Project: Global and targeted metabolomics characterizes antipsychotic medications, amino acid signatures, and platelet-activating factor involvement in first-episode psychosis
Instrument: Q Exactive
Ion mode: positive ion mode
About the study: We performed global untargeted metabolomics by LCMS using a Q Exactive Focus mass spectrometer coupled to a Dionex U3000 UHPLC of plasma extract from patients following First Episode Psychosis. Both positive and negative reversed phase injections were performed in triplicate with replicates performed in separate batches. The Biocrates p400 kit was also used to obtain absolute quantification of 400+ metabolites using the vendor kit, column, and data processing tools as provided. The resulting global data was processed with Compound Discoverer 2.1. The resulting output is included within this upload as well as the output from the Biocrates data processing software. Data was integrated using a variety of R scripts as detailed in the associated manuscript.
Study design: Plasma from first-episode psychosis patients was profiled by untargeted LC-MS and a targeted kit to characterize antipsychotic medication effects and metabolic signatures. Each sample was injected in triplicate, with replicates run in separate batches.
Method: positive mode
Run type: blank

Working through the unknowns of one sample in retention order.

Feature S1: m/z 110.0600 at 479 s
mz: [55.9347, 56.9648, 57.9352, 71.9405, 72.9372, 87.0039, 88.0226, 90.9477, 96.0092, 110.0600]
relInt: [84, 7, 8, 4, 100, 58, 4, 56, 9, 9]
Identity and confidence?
Best ion formula, uncertain: C6H8NO+. Possibly formed in the source. Much of the strong signal is not assigned to this ion.

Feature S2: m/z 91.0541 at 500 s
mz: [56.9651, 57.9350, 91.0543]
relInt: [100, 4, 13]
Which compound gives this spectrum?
Best ion formula, uncertain: C7H7+. Possibly formed in the source. Much of the strong signal is not assigned to this ion.

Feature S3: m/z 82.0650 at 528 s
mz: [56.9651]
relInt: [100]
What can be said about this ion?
Best ion formula, uncertain: C5H8N+. Possibly formed in the source. Much of the strong signal is not assigned to this ion.

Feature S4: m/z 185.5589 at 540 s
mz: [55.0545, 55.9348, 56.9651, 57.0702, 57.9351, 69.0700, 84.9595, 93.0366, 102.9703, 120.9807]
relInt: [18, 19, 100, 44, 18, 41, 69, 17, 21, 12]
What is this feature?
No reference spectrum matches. Formula: undetermined.

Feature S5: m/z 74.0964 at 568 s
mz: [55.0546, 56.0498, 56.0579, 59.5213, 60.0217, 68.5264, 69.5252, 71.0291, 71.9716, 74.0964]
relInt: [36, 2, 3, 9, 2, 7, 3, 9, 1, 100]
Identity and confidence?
Best ion formula, uncertain: C4H12N+.

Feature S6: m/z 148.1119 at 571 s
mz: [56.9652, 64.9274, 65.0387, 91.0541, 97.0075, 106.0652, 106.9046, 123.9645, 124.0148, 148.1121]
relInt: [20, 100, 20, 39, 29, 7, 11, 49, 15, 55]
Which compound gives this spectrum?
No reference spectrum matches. Formula: undetermined. By mass alone: 106.0652 C7H8N+, 91.0541 C7H7+, 65.0387 C5H5+. Possible markers: 91.0541 (benzyl or tropylium).

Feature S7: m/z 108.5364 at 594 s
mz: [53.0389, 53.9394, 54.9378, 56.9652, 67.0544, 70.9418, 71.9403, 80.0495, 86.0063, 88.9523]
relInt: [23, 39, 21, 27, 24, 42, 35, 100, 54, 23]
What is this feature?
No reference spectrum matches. Formula: undetermined.

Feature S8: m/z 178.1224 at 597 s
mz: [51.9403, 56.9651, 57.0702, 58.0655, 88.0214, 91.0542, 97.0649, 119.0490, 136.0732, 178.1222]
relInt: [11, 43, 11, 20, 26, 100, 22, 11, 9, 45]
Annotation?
C11H16NO+; most likely C11H15NO as [M+H]+. No structure assigned.
Fragment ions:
178.1222: C11H16NO+ (precursor)
119.0490: C8H7O+ (C3H9N lost)
97.0649: C6H9O+ (C5H7N lost)
91.0542: C7H7+ (C4H9NO lost)
58.0655: C3H8N+
57.0702: C4H9+

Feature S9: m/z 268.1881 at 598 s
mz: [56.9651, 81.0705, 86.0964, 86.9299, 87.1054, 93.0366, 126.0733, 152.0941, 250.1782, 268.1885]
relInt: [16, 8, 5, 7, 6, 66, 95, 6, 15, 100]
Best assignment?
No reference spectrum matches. Formula: undetermined. Losses from the precursor: H2O to 250.1782. By mass alone: 86.0964 C5H12N+.

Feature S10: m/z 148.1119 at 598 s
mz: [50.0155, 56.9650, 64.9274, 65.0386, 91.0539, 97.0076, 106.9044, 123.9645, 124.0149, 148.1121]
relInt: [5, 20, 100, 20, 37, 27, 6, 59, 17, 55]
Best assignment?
Best ion formula, uncertain: C10H14N+. This spectrum alone may not be enough to confirm it. Much of the strong signal is not assigned to this ion.

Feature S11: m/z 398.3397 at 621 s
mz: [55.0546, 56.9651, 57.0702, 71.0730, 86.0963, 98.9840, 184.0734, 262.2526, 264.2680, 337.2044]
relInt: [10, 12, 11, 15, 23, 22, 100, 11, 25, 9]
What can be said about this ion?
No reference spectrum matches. Formula: undetermined. By mass alone: 86.0963 C5H12N+, 57.0702 C4H9+, 55.0546 C4H7+.

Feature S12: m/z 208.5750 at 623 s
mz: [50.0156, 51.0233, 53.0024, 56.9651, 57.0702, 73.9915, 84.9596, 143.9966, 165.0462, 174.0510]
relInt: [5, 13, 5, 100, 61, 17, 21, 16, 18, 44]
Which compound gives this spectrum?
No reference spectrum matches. Formula: undetermined.

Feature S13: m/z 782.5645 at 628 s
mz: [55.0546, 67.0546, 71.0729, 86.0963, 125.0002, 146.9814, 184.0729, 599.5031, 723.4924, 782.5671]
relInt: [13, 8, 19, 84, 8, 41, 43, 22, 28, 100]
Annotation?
C42H82NNaO8P+; most likely C42H82NO8P as [M+Na]+. No structure assigned.
Fragment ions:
782.5671: C42H82NNaO8P+ (precursor)
723.4924: C39H73NaO8P+ (C3H9N lost)
146.9814: C2H5NaO4P+
86.0963: C5H12N+
67.0546: C5H7+
55.0546: C4H7+

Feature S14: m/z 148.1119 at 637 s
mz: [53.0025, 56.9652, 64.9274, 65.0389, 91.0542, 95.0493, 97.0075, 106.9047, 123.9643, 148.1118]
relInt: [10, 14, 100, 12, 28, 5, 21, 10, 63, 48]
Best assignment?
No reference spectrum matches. Formula: undetermined. By mass alone: 91.0542 C7H7+, 65.0389 C5H5+. Possible markers: 91.0542 (benzyl or tropylium).

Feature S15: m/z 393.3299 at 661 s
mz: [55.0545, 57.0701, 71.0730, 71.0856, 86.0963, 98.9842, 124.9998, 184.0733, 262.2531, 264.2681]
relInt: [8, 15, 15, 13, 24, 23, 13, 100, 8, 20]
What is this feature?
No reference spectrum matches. Formula: undetermined. By mass alone: 86.0963 C5H12N+, 71.0856 C5H11+, 57.0701 C4H9+, 55.0545 C4H7+.

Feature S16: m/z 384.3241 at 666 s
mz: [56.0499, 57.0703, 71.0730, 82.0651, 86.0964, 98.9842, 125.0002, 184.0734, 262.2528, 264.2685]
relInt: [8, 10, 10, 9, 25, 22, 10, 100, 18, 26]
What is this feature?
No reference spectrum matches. Formula: undetermined. By mass alone: 86.0964 C5H12N+, 82.0651 C5H8N+, 57.0703 C4H9+, 56.0499 C3H6N+.

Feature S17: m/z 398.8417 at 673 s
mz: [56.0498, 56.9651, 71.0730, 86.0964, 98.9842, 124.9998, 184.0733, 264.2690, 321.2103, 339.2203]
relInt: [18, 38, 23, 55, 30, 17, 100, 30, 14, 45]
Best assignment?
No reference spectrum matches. Formula: undetermined. By mass alone: 86.0964 C5H12N+, 56.0498 C3H6N+.

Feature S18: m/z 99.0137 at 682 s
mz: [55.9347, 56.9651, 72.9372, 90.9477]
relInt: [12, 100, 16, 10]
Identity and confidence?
Reads as inorganic or metal-containing ion.

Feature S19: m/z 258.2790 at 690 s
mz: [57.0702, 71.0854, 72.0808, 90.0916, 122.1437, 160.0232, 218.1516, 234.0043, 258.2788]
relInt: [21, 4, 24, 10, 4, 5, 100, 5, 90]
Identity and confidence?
Best ion formula, uncertain: C16H36NO+.

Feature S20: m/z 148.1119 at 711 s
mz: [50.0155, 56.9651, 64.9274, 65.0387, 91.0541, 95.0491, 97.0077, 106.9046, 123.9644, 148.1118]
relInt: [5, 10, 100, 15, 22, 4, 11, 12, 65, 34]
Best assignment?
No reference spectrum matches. Formula: undetermined. By mass alone: 91.0541 C7H7+, 65.0387 C5H5+. Possible markers: 91.0541 (benzyl or tropylium).

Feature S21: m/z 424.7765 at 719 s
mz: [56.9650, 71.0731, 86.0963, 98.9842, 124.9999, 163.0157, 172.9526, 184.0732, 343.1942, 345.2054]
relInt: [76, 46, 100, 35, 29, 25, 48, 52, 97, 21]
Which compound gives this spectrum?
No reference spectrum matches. Formula: undetermined. By mass alone: 86.0963 C5H12N+.

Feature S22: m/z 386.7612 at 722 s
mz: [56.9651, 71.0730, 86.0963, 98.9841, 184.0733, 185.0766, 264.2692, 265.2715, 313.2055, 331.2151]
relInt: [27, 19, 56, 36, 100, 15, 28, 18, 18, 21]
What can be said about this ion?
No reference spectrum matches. Formula: undetermined. By mass alone: 86.0963 C5H12N+.

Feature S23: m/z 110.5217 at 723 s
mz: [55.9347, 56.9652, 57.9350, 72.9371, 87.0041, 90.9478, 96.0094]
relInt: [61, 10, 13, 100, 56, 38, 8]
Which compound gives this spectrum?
Reads as inorganic or metal-containing ion.

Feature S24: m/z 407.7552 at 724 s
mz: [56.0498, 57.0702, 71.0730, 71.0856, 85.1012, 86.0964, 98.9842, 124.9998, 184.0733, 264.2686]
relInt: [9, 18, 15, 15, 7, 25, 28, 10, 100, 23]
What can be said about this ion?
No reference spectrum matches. Formula: undetermined. By mass alone: 86.0964 C5H12N+, 85.1012 C6H13+, 71.0856 C5H11+, 57.0702 C4H9+, 56.0498 C3H6N+.

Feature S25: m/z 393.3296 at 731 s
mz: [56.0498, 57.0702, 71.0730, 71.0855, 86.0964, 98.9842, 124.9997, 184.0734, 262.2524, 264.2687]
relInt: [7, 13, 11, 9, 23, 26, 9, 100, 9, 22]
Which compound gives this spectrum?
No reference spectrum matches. Formula: undetermined. By mass alone: 86.0964 C5H12N+, 71.0855 C5H11+, 57.0702 C4H9+, 56.0498 C3H6N+.

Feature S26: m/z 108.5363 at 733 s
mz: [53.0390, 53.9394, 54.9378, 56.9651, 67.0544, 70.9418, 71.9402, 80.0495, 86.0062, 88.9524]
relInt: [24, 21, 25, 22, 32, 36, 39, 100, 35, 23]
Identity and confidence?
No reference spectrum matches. Formula: undetermined.

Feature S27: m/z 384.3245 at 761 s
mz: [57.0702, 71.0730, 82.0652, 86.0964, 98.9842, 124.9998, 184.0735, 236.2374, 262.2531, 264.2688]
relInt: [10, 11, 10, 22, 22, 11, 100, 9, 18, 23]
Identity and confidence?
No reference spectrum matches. Formula: undetermined. By mass alone: 86.0964 C5H12N+, 82.0652 C5H8N+, 57.0702 C4H9+.

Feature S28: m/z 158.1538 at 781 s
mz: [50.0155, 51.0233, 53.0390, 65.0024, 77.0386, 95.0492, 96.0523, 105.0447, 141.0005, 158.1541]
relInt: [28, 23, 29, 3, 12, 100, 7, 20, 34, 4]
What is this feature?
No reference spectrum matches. Formula: undetermined.

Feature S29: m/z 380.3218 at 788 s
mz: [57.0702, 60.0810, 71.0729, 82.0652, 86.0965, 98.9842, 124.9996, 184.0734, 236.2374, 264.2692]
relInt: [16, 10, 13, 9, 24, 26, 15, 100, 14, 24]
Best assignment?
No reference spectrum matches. Formula: undetermined. By mass alone: 86.0965 C5H12N+, 82.0652 C5H8N+, 60.0810 C3H10N+, 57.0702 C4H9+.

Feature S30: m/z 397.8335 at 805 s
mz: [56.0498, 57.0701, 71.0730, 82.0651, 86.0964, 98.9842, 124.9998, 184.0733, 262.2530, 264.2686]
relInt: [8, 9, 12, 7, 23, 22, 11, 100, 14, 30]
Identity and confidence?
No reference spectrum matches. Formula: undetermined. By mass alone: 86.0964 C5H12N+, 82.0651 C5H8N+, 57.0701 C4H9+, 56.0498 C3H6N+.
